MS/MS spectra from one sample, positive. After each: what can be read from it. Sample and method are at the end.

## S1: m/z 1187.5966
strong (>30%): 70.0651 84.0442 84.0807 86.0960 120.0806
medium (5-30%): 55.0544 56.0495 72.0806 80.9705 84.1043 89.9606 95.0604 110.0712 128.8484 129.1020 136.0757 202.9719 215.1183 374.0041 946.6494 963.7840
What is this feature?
Small ions: 136.0757 C8H10NO+, 129.1020 C6H13N2O+, 120.0806 C8H10N+, 110.0712 C5H8N3+, 95.0604 C5H7N2+, 86.0960 C5H12N+, 84.0807 C5H10N+, 84.0442 C4H6NO+, 72.0806 C4H10N+, 70.0651 C4H8N+, 56.0495 C3H6N+, 55.0544 C4H7+. Commonly read as 136.0757 (tyrosine immonium), 120.0806 (phenylalanine immonium), 110.0712 (histidine immonium), though other structures fit. RT 299 s.

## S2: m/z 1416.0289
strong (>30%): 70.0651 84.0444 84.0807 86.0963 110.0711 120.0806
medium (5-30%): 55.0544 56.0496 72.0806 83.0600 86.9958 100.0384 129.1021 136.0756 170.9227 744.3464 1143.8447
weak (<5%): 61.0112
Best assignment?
Small ions: 136.0756 C8H10NO+, 129.1021 C6H13N2O+, 120.0806 C8H10N+, 110.0711 C5H8N3+, 86.0963 C5H12N+, 84.0807 C5H10N+, 84.0444 C4H6NO+, 83.0600 C4H7N2+, 72.0806 C4H10N+, 70.0651 C4H8N+, 56.0496 C3H6N+, 55.0544 C4H7+. Commonly read as 136.0756 (tyrosine immonium), 120.0806 (phenylalanine immonium), 110.0711 (histidine immonium), though other structures fit. RT 302 s.

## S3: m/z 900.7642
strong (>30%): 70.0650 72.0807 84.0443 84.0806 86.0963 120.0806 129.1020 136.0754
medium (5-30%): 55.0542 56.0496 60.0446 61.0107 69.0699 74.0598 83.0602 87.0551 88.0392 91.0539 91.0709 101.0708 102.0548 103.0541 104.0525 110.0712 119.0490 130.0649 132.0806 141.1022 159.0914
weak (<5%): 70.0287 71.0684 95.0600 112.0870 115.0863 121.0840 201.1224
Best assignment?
Small ions: 159.0914 C10H11N2+, 141.1022 C7H13N2O+, 136.0754 C8H10NO+, 132.0806 C9H10N+, 130.0649 C9H8N+, 129.1020 C6H13N2O+, 120.0806 C8H10N+, 110.0712 C5H8N3+, 103.0541 C8H7+, 102.0548 C4H8NO2+, 101.0708 C4H9N2O+, 91.0539 C7H7+, 88.0392 C3H6NO2+, 87.0551 C3H7N2O+, 86.0963 C5H12N+, 84.0806 C5H10N+, 84.0443 C4H6NO+, 83.0602 C4H7N2+, 74.0598 C3H8NO+, 72.0807 C4H10N+, 70.0650 C4H8N+, 69.0699 C5H9+, 60.0446 C2H6NO+, 56.0496 C3H6N+, 55.0542 C4H7+. Commonly read as 136.0754 (tyrosine immonium), 120.0806 (phenylalanine immonium), 110.0712 (histidine immonium), though other structures fit. RT 298 s.

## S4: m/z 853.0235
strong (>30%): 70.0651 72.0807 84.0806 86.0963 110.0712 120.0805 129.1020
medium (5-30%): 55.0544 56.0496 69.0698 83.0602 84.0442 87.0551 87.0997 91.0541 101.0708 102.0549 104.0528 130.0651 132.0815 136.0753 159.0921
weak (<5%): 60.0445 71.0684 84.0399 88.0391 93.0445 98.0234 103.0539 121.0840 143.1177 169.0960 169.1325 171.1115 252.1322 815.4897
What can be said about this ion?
Small ions: 136.0753 C8H10NO+, 130.0651 C9H8N+, 129.1020 C6H13N2O+, 120.0805 C8H10N+, 110.0712 C5H8N3+, 102.0549 C4H8NO2+, 101.0708 C4H9N2O+, 91.0541 C7H7+, 87.0551 C3H7N2O+, 86.0963 C5H12N+, 84.0806 C5H10N+, 84.0442 C4H6NO+, 83.0602 C4H7N2+, 72.0807 C4H10N+, 70.0651 C4H8N+, 69.0698 C5H9+, 56.0496 C3H6N+, 55.0544 C4H7+. Commonly read as 136.0753 (tyrosine immonium), 120.0805 (phenylalanine immonium), 110.0712 (histidine immonium), though other structures fit. RT 297 s.

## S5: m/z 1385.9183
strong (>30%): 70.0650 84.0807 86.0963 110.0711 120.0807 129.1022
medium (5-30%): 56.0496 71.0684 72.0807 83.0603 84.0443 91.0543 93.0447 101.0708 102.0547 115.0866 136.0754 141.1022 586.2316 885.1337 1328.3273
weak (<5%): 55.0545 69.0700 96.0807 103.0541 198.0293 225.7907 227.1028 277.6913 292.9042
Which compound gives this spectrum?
Small ions: 141.1022 C7H13N2O+, 136.0754 C8H10NO+, 129.1022 C6H13N2O+, 120.0807 C8H10N+, 115.0866 C5H11N2O+, 110.0711 C5H8N3+, 102.0547 C4H8NO2+, 101.0708 C4H9N2O+, 93.0447 C5H5N2+, 91.0543 C7H7+, 86.0963 C5H12N+, 84.0807 C5H10N+, 84.0443 C4H6NO+, 83.0603 C4H7N2+, 72.0807 C4H10N+, 70.0650 C4H8N+, 56.0496 C3H6N+. Commonly read as 120.0807 (phenylalanine immonium), 110.0711 (histidine immonium), 86.0963 (leucine or isoleucine immonium), though other structures fit. RT 298 s.

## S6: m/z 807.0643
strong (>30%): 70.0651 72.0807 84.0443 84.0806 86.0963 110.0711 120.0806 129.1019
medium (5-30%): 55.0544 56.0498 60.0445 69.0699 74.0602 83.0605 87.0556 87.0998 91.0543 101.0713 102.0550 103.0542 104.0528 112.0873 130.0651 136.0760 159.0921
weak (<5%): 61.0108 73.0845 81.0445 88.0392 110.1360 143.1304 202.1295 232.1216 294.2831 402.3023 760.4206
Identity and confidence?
Small ions: 136.0760 C8H10NO+, 130.0651 C9H8N+, 129.1019 C6H13N2O+, 120.0806 C8H10N+, 110.0711 C5H8N3+, 103.0542 C8H7+, 102.0550 C4H8NO2+, 101.0713 C4H9N2O+, 91.0543 C7H7+, 87.0556 C3H7N2O+, 86.0963 C5H12N+, 84.0806 C5H10N+, 84.0443 C4H6NO+, 83.0605 C4H7N2+, 74.0602 C3H8NO+, 72.0807 C4H10N+, 70.0651 C4H8N+, 69.0699 C5H9+, 60.0445 C2H6NO+, 56.0498 C3H6N+, 55.0544 C4H7+. Commonly read as 136.0760 (tyrosine immonium), 120.0806 (phenylalanine immonium), 110.0711 (histidine immonium), though other structures fit. RT 298 s.

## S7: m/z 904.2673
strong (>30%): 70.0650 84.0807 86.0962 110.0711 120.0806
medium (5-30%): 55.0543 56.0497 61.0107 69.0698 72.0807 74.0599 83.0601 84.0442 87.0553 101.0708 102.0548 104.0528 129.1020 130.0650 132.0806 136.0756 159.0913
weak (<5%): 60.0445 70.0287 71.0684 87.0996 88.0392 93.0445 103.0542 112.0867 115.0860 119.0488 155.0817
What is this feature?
Small ions: 159.0913 C10H11N2+, 136.0756 C8H10NO+, 132.0806 C9H10N+, 130.0650 C9H8N+, 129.1020 C6H13N2O+, 120.0806 C8H10N+, 110.0711 C5H8N3+, 102.0548 C4H8NO2+, 101.0708 C4H9N2O+, 87.0553 C3H7N2O+, 86.0962 C5H12N+, 84.0807 C5H10N+, 84.0442 C4H6NO+, 83.0601 C4H7N2+, 74.0599 C3H8NO+, 72.0807 C4H10N+, 70.0650 C4H8N+, 69.0698 C5H9+, 56.0497 C3H6N+, 55.0543 C4H7+. Commonly read as 136.0756 (tyrosine immonium), 120.0806 (phenylalanine immonium), 110.0711 (histidine immonium), though other structures fit. RT 301 s.

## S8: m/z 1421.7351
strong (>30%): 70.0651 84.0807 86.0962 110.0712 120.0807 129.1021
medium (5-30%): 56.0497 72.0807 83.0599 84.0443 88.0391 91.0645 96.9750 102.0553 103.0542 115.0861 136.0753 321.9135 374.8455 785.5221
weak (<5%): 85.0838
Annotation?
Small ions: 136.0753 C8H10NO+, 129.1021 C6H13N2O+, 120.0807 C8H10N+, 115.0861 C5H11N2O+, 110.0712 C5H8N3+, 103.0542 C8H7+, 102.0553 C4H8NO2+, 88.0391 C3H6NO2+, 86.0962 C5H12N+, 84.0807 C5H10N+, 84.0443 C4H6NO+, 83.0599 C4H7N2+, 72.0807 C4H10N+, 70.0651 C4H8N+, 56.0497 C3H6N+. Commonly read as 136.0753 (tyrosine immonium), 120.0807 (phenylalanine immonium), 110.0712 (histidine immonium), though other structures fit. RT 301 s.

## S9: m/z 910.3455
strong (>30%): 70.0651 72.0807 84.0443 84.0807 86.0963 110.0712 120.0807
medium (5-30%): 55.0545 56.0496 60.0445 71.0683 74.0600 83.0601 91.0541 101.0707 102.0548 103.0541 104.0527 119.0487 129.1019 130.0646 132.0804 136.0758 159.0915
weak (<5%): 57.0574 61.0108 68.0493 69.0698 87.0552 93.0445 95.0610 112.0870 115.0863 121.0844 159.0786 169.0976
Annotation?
Small ions: 159.0915 C10H11N2+, 136.0758 C8H10NO+, 132.0804 C9H10N+, 130.0646 C9H8N+, 129.1019 C6H13N2O+, 120.0807 C8H10N+, 110.0712 C5H8N3+, 103.0541 C8H7+, 102.0548 C4H8NO2+, 101.0707 C4H9N2O+, 91.0541 C7H7+, 86.0963 C5H12N+, 84.0807 C5H10N+, 84.0443 C4H6NO+, 83.0601 C4H7N2+, 74.0600 C3H8NO+, 72.0807 C4H10N+, 70.0651 C4H8N+, 60.0445 C2H6NO+, 56.0496 C3H6N+, 55.0545 C4H7+. Commonly read as 136.0758 (tyrosine immonium), 120.0807 (phenylalanine immonium), 110.0712 (histidine immonium), though other structures fit. RT 302 s.

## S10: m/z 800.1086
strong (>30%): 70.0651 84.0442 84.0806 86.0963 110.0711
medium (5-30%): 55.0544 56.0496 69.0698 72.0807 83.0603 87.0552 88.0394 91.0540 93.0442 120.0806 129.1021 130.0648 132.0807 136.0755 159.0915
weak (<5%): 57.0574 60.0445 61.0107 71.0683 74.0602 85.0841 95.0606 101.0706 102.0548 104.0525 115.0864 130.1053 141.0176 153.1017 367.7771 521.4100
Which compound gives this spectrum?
Small ions: 159.0915 C10H11N2+, 136.0755 C8H10NO+, 132.0807 C9H10N+, 130.0648 C9H8N+, 129.1021 C6H13N2O+, 120.0806 C8H10N+, 110.0711 C5H8N3+, 93.0442 C5H5N2+, 91.0540 C7H7+, 88.0394 C3H6NO2+, 87.0552 C3H7N2O+, 86.0963 C5H12N+, 84.0806 C5H10N+, 84.0442 C4H6NO+, 83.0603 C4H7N2+, 72.0807 C4H10N+, 70.0651 C4H8N+, 69.0698 C5H9+, 56.0496 C3H6N+, 55.0544 C4H7+. Commonly read as 136.0755 (tyrosine immonium), 120.0806 (phenylalanine immonium), 110.0711 (histidine immonium), though other structures fit. RT 300 s.

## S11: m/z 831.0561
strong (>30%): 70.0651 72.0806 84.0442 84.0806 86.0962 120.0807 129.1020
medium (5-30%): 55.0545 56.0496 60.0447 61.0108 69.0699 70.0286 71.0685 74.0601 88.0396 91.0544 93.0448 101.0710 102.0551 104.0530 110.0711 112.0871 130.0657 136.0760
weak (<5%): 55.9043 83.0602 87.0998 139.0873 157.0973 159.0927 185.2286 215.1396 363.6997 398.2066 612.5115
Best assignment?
Small ions: 136.0760 C8H10NO+, 129.1020 C6H13N2O+, 120.0807 C8H10N+, 112.0871 C5H10N3+, 110.0711 C5H8N3+, 102.0551 C4H8NO2+, 101.0710 C4H9N2O+, 93.0448 C5H5N2+, 91.0544 C7H7+, 88.0396 C3H6NO2+, 86.0962 C5H12N+, 84.0806 C5H10N+, 84.0442 C4H6NO+, 74.0601 C3H8NO+, 72.0806 C4H10N+, 70.0651 C4H8N+, 70.0286 C3H4NO+, 69.0699 C5H9+, 60.0447 C2H6NO+, 56.0496 C3H6N+, 55.0545 C4H7+. Commonly read as 136.0760 (tyrosine immonium), 120.0807 (phenylalanine immonium), 110.0711 (histidine immonium), though other structures fit. RT 299 s.

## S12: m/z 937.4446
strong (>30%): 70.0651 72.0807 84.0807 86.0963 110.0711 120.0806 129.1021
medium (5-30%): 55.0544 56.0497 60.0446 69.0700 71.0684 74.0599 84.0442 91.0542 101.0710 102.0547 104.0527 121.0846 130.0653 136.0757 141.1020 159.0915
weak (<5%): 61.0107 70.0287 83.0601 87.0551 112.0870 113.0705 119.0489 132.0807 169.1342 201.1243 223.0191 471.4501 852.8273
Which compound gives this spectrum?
Small ions: 159.0915 C10H11N2+, 141.1020 C7H13N2O+, 136.0757 C8H10NO+, 130.0653 C9H8N+, 129.1021 C6H13N2O+, 120.0806 C8H10N+, 110.0711 C5H8N3+, 102.0547 C4H8NO2+, 101.0710 C4H9N2O+, 91.0542 C7H7+, 86.0963 C5H12N+, 84.0807 C5H10N+, 84.0442 C4H6NO+, 74.0599 C3H8NO+, 72.0807 C4H10N+, 70.0651 C4H8N+, 69.0700 C5H9+, 60.0446 C2H6NO+, 56.0497 C3H6N+, 55.0544 C4H7+. Commonly read as 136.0757 (tyrosine immonium), 120.0806 (phenylalanine immonium), 110.0711 (histidine immonium), though other structures fit. RT 299 s.

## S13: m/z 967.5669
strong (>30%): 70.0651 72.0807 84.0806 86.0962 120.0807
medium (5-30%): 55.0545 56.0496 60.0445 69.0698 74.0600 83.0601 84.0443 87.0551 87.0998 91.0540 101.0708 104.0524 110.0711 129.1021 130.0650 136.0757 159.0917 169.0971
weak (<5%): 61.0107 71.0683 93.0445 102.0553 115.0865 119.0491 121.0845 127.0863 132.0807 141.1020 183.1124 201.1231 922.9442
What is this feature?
Small ions: 169.0971 C8H13N2O2+, 159.0917 C10H11N2+, 136.0757 C8H10NO+, 130.0650 C9H8N+, 129.1021 C6H13N2O+, 120.0807 C8H10N+, 110.0711 C5H8N3+, 101.0708 C4H9N2O+, 91.0540 C7H7+, 87.0551 C3H7N2O+, 86.0962 C5H12N+, 84.0806 C5H10N+, 84.0443 C4H6NO+, 83.0601 C4H7N2+, 74.0600 C3H8NO+, 72.0807 C4H10N+, 70.0651 C4H8N+, 69.0698 C5H9+, 60.0445 C2H6NO+, 56.0496 C3H6N+, 55.0545 C4H7+. Commonly read as 136.0757 (tyrosine immonium), 120.0807 (phenylalanine immonium), 110.0711 (histidine immonium), though other structures fit. RT 302 s.

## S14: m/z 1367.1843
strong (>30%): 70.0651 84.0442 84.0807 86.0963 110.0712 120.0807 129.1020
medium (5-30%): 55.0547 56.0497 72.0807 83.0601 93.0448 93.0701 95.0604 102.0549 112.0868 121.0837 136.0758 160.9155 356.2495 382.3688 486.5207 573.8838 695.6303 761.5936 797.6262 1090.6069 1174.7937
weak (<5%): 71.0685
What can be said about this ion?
Small ions: 136.0758 C8H10NO+, 129.1020 C6H13N2O+, 120.0807 C8H10N+, 112.0868 C5H10N3+, 110.0712 C5H8N3+, 102.0549 C4H8NO2+, 95.0604 C5H7N2+, 93.0701 C7H9+, 93.0448 C5H5N2+, 86.0963 C5H12N+, 84.0807 C5H10N+, 84.0442 C4H6NO+, 83.0601 C4H7N2+, 72.0807 C4H10N+, 70.0651 C4H8N+, 56.0497 C3H6N+, 55.0547 C4H7+. Commonly read as 136.0758 (tyrosine immonium), 120.0807 (phenylalanine immonium), 110.0712 (histidine immonium), though other structures fit. RT 299 s.

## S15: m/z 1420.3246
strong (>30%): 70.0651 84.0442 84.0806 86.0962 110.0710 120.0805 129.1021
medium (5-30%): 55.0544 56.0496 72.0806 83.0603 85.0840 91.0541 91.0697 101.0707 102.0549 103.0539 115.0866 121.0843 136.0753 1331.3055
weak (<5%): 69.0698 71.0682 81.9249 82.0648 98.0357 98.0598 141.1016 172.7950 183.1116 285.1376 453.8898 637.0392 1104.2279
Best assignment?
Small ions: 136.0753 C8H10NO+, 129.1021 C6H13N2O+, 120.0805 C8H10N+, 115.0866 C5H11N2O+, 110.0710 C5H8N3+, 103.0539 C8H7+, 102.0549 C4H8NO2+, 101.0707 C4H9N2O+, 91.0541 C7H7+, 86.0962 C5H12N+, 84.0806 C5H10N+, 84.0442 C4H6NO+, 83.0603 C4H7N2+, 72.0806 C4H10N+, 70.0651 C4H8N+, 56.0496 C3H6N+, 55.0544 C4H7+. Commonly read as 136.0753 (tyrosine immonium), 120.0805 (phenylalanine immonium), 110.0710 (histidine immonium), though other structures fit. RT 299 s.

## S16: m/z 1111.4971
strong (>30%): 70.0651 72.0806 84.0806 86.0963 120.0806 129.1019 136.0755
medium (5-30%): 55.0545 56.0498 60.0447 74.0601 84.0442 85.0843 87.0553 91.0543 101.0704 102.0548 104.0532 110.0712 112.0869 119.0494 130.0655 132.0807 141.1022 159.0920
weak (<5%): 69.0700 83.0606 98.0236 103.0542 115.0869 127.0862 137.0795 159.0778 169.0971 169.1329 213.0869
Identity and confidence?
Small ions: 159.0920 C10H11N2+, 141.1022 C7H13N2O+, 136.0755 C8H10NO+, 132.0807 C9H10N+, 130.0655 C9H8N+, 129.1019 C6H13N2O+, 120.0806 C8H10N+, 112.0869 C5H10N3+, 110.0712 C5H8N3+, 102.0548 C4H8NO2+, 101.0704 C4H9N2O+, 91.0543 C7H7+, 87.0553 C3H7N2O+, 86.0963 C5H12N+, 84.0806 C5H10N+, 84.0442 C4H6NO+, 74.0601 C3H8NO+, 72.0806 C4H10N+, 70.0651 C4H8N+, 60.0447 C2H6NO+, 56.0498 C3H6N+, 55.0545 C4H7+. Commonly read as 136.0755 (tyrosine immonium), 120.0806 (phenylalanine immonium), 110.0712 (histidine immonium), though other structures fit. RT 301 s.

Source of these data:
Sample origin: Mus musculus
Instrument: Q Exactive
Study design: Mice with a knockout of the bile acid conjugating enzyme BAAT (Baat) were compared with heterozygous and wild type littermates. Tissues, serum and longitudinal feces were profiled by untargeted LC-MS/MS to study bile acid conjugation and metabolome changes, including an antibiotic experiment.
Material: ileum
Extract: 70% methanol
Title: BAAT knockout mouse metabolome
